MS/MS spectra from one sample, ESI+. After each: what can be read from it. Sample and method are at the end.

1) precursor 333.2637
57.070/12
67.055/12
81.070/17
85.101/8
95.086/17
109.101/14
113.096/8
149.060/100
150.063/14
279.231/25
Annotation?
The ion is C18H37O5+. Observed at 204 s.

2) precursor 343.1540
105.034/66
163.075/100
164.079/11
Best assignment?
[M+H]+ of C20H22O5; best candidate, uncertain: Di(propylene glycol) dibenzoate, CC(COCC(C)OC(=O)c1ccccc1)OC(=O)c1ccccc1. Class: Benzene and substituted derivatives. Observed at 203 s.
Assigned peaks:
163.075 = C10H11O2+
105.034 = C7H5O+
Chance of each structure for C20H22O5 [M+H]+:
Di(propylene glycol) dibenzoate, CC(COCC(C)OC(=O)c1ccccc1)OC(=O)c1ccccc1: 61%
2-(2-benzoyloxypropoxy)propyl benzoate, CC(COC(=O)c1ccccc1)OCC(C)OC(=O)c1ccccc1: 11%
3-(3-benzoyloxypropoxy)propyl benzoate, O=C(OCCCOCCCOC(=O)c1ccccc1)c1ccccc1: 10%
2-(1-benzoyloxypropan-2-yloxy)propyl benzoate, CC(COC(=O)c1ccccc1)OC(C)COC(=O)c1ccccc1: 9%
none of these: 9%

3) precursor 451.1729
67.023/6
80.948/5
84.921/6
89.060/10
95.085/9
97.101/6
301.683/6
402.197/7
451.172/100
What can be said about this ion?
Best ion formula, uncertain: C24H28NaO7+. This ion alone may not settle the call. Observed at 203 s.

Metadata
Mass spectrometer: Q Exactive
This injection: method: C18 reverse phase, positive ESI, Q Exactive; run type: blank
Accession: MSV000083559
